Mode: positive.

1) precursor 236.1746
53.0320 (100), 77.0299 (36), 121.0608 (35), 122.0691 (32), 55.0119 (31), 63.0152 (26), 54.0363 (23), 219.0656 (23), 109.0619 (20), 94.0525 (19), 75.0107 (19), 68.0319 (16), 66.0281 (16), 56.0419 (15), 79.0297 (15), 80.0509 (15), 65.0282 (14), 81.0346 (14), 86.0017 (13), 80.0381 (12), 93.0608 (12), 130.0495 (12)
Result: Tentative composition C13H22N3O+. This scan alone may not settle the call. Some main peaks are unassigned, so the spectrum may be mixed. Elutes at 81 s.

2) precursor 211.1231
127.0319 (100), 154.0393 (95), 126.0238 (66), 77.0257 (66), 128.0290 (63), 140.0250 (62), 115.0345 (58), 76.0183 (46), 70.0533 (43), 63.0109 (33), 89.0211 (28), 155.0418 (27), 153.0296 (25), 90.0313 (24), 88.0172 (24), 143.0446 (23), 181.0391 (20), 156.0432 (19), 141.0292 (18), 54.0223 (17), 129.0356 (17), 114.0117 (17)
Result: Tentative composition C14H15N2+. This scan alone may not settle the call. Some main peaks are unassigned, so the spectrum may be mixed. Elutes at 80 s.

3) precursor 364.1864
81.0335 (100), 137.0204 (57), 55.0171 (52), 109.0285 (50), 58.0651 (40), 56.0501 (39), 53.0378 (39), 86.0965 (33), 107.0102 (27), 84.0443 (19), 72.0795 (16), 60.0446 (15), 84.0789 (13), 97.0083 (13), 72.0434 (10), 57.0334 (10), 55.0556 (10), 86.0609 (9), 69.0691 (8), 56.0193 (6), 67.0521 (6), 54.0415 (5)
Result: Small ions: 86.0965 C5H12N+, 86.0609 C4H8NO+, 84.0789 C5H10N+, 84.0443 C4H6NO+, 72.0795 C4H10N+, 72.0434 C3H6NO+, 69.0691 C5H9+, 60.0446 C2H6NO+, 58.0651 C3H8N+, 57.0334 C3H5O+, 56.0501 C3H6N+, 55.0556 C4H7+, 55.0171 C3H3O+. Possible markers: 86.0965 (leucine or isoleucine immonium), 84.0443 (glutamate or glutamine fragment). Candidate ion formulas, none certain: C18H26N3O5+ (score 0.14, explains 94%). Elutes at 90 s.

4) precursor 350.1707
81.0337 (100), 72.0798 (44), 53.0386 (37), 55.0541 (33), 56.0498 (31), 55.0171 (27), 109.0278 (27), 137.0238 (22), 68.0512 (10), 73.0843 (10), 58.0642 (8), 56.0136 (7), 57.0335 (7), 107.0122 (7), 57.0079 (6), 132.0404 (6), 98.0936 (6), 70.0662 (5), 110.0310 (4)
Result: Small ions: 72.0798 C4H10N+, 58.0642 C3H8N+, 57.0335 C3H5O+, 56.0498 C3H6N+, 56.0136 C2H2NO+, 55.0541 C4H7+, 55.0171 C3H3O+, 53.0386 C4H5+. Candidate ion formulas, none certain: C17H24N3O5+ (score 0.13, explains 89%). Elutes at 85 s.

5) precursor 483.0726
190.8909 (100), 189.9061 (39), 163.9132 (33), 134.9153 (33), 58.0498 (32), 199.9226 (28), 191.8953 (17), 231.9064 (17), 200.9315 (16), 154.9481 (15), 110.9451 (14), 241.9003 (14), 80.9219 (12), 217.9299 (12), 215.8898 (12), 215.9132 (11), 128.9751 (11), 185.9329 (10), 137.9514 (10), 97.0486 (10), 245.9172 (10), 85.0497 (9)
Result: Reads as inorganic or metal-containing ion. Elutes at 76 s.

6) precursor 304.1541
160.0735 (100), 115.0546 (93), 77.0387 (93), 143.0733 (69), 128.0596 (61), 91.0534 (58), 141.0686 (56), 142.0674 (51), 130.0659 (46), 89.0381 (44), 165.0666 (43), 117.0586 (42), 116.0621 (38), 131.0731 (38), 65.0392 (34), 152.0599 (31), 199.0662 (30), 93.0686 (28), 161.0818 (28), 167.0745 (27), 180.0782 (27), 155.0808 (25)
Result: Tentative composition C17H22NO4+. Elutes at 97 s.
Peak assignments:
- 65.0392 C5H5+
- 77.0387 C6H5+
- 89.0381 C7H5+
- 91.0534 C7H7+
- 93.0686 C7H9+
- 115.0546 C9H7+
- 130.0659 C9H8N+
- 141.0686 C11H9+
- 160.0735 C10H10NO+
- 161.0818 C7H13O4+

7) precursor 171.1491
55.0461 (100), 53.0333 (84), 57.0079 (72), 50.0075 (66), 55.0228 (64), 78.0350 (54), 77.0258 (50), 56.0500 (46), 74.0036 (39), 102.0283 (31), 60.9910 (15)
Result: Tentative composition C9H19N2O+. This scan alone may not settle the call. Some main peaks are unassigned, so the spectrum may be mixed. Elutes at 91 s.

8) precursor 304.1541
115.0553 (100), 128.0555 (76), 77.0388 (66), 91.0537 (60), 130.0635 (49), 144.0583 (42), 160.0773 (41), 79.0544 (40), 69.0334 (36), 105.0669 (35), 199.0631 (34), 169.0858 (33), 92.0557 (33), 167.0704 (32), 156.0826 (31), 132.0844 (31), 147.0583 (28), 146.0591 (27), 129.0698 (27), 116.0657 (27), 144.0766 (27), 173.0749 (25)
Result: Ion C17H22NO4+, likely [M+H]+ of C17H21NO4; structure open. Elutes at 98 s.
Peak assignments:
- 69.0334 C4H5O+
- 77.0388 C6H5+
- 79.0544 C6H7+
- 91.0537 C7H7+
- 115.0553 C9H7+
- 129.0698 C10H9+
- 130.0635 C9H8N+
- 146.0591 C9H8NO+
- 167.0704 C9H11O3+
- 169.0858 C9H13O3+

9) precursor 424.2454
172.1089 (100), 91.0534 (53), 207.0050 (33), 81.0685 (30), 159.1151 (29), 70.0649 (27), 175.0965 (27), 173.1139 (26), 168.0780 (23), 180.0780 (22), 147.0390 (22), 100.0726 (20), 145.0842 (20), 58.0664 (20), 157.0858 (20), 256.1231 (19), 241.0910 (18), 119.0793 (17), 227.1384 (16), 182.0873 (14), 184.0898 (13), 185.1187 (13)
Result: Tentative composition C24H35NNaO4+. Another ion of the same compound would help confirm this. Elutes at 96 s.
Peak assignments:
- 58.0664 C3H8N+
- 70.0649 C4H8N+
- 91.0534 C7H7+
- 145.0842 C7H13O3+
- 157.0858 C8H13O3+
- 168.0780 C10H11NNa+
- 172.1089 C10H15NNa+
- 175.0965 C8H15O4+
- 180.0780 C11H11NNa+
- 227.1384 C14H20NaO+

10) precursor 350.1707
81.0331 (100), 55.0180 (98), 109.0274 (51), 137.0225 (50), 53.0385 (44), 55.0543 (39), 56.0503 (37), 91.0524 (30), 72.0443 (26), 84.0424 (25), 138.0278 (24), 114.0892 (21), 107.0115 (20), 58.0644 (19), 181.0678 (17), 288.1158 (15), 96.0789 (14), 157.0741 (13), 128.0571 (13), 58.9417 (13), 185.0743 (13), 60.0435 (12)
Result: Small ions: 72.0443 C3H6NO+, 60.0435 C2H6NO+, 58.0644 C3H8N+, 56.0503 C3H6N+, 55.0543 C4H7+, 55.0180 C3H3O+, 53.0385 C4H5+. Candidate ion formulas, none certain: C17H24N3O5+ (score 0.15, explains 85%). Elutes at 87 s.

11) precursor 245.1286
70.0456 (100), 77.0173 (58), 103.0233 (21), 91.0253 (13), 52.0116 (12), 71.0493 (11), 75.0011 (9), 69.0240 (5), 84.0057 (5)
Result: Tentative composition C14H17N2O2+. This scan alone may not settle the call. Some main peaks are unassigned, so the spectrum may be mixed. Elutes at 77 s.

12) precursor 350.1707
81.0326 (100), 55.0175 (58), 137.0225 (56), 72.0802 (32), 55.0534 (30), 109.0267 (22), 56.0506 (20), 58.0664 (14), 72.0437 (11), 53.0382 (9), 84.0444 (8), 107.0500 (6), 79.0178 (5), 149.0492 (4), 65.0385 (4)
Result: Small ions: 84.0444 C4H6NO+, 79.0178 C5H3O+, 72.0802 C4H10N+, 72.0437 C3H6NO+, 58.0664 C3H8N+, 56.0506 C3H6N+, 55.0534 C4H7+, 55.0175 C3H3O+. Candidate ion formulas, none certain: C17H24N3O5+ (score 0.20, explains 90%). Elutes at 85 s.

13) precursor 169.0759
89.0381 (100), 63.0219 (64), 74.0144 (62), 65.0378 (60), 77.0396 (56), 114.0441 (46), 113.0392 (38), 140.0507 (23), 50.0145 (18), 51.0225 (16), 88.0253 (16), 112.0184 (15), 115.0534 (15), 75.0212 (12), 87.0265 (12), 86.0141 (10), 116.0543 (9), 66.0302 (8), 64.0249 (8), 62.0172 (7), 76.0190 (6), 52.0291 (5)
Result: Tentatively Norharman, c1ccc2c(c1)[nH]c1cnccc12 (C11H8N2, [M+H]+). Elutes at 96 s.
Peak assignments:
- 51.0225 C4H3+
- 63.0219 C5H3+
- 65.0378 C5H5+
- 77.0396 C6H5+ (C5H4N2 lost)
- 89.0381 C7H5+ (C4H4N2 lost)
- 113.0392 C9H5+ (C2H4N2 lost)
- 115.0534 C9H7+ (C2H2N2 lost)
Possible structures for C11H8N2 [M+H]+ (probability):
- Norharman, c1ccc2c(c1)[nH]c1cnccc12 52%
- C1=Cc2c[nH]c3cccc(c23)C=N1 4%
- something else 44%

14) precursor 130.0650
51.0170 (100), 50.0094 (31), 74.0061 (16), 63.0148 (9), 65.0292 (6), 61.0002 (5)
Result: Tentative composition C9H8N+. Some main peaks are unassigned, so the spectrum may be mixed. Elutes at 83 s.

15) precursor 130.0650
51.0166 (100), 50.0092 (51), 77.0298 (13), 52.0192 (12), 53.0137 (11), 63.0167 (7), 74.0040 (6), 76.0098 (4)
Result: Tentative composition C9H8N+. Some main peaks are unassigned, so the spectrum may be mixed. Elutes at 84 s.

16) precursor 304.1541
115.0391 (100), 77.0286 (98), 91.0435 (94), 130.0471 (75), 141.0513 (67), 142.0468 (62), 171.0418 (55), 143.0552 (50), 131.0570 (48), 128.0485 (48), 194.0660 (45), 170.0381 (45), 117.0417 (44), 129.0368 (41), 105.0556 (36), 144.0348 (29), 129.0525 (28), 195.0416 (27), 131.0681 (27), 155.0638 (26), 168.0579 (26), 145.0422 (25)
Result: Tentative composition C17H22NO4+. This scan alone may not settle the call. Some main peaks are unassigned, so the spectrum may be mixed. Elutes at 91 s.

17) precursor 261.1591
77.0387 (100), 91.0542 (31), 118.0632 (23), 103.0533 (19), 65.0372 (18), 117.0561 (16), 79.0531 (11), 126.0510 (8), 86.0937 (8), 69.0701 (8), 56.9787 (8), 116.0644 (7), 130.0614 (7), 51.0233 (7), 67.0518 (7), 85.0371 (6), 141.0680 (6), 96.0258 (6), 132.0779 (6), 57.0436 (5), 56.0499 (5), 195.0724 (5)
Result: Ion C15H21N2O2+, likely [M+H]+ of C15H20N2O2; structure open. Elutes at 89 s.
Peak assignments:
- 51.0233 C4H3+
- 56.0499 C3H6N+
- 57.0436 C2H5N2+
- 65.0372 C5H5+
- 69.0701 C5H9+
- 77.0387 C6H5+
- 79.0531 C6H7+
- 91.0542 C7H7+
- 103.0533 C8H7+
- 118.0632 C8H8N+
- 141.0680 C11H9+

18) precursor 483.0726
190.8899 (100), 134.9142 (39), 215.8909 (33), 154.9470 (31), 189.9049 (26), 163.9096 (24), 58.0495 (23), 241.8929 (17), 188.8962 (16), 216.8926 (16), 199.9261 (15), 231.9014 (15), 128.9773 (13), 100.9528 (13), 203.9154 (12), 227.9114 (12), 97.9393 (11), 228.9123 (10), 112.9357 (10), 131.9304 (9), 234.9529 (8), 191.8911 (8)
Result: Reads as inorganic or metal-containing ion. Elutes at 75 s.

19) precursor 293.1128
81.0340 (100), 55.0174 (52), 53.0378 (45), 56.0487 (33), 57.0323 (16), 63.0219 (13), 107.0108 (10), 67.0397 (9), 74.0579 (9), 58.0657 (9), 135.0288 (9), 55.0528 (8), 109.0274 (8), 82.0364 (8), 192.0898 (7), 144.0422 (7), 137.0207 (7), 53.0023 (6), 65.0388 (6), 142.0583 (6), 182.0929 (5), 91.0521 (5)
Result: Tentative composition C14H17N2O5+. Elutes at 88 s.
Peak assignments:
- 53.0023 C3HO+
- 53.0378 C4H5+
- 55.0174 C3H3O+
- 55.0528 C4H7+
- 56.0487 C3H6N+
- 57.0323 C3H5O+
- 58.0657 C3H8N+
- 63.0219 C5H3+
- 65.0388 C5H5+
- 81.0340 C5H5O+
- 109.0274 C6H5O2+
- 135.0288 C4H7O5+

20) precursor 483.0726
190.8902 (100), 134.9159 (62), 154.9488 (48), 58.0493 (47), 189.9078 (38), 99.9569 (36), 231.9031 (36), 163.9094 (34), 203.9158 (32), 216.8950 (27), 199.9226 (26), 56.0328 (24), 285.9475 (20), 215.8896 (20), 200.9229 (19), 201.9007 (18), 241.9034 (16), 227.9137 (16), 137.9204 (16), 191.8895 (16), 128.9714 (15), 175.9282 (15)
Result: Reads as inorganic or metal-containing ion. Elutes at 76 s.

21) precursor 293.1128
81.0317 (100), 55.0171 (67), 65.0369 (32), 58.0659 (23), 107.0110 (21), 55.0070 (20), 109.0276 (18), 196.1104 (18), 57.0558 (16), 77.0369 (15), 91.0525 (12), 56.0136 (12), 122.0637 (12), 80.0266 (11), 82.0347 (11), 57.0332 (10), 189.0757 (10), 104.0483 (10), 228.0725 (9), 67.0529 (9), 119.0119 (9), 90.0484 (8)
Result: Candidate ion formulas, none certain: C14H17N2O5+ (score 0.51, explains 87%). If right, neutral C14H16N2O5, [M+H]+. Assuming C14H17N2O5+: fragment formulas: 189.0757 C8H13O5+, 109.0276 C6H5O2+, 104.0483 C7H6N+, 91.0525 C7H7+, 81.0317 C5H5O+, 77.0369 C6H5+, 67.0529 C5H7+, 65.0369 C5H5+, 58.0659 C3H8N+, 57.0332 C3H5O+, 56.0136 C2H2NO+, 55.0171 C3H3O+. Elutes at 88 s.

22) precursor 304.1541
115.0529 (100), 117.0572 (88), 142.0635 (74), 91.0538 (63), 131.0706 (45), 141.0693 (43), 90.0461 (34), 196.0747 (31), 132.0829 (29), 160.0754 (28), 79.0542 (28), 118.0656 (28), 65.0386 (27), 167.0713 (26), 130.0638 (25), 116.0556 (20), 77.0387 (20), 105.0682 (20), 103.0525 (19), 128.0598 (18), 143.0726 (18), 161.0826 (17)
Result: Tentative composition C17H22NO4+. Elutes at 90 s.
Peak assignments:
- 65.0386 C5H5+
- 77.0387 C6H5+
- 79.0542 C6H7+
- 91.0538 C7H7+
- 103.0525 C8H7+
- 105.0682 C8H9+
- 115.0529 C9H7+
- 118.0656 C8H8N+
- 130.0638 C9H8N+
- 131.0706 C6H11O3+
- 141.0693 C11H9+
- 142.0635 C10H8N+
- 160.0754 C10H10NO+
- 167.0713 C9H11O3+

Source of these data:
Organism: Antarctic bacteria
Instrument: Agilent QTOF
Medium: M1
Data set: Genomic and metabolomic analysis of Antarctic bacteria revealed culture and elicitation conditions for the production of antimicrobial compounds
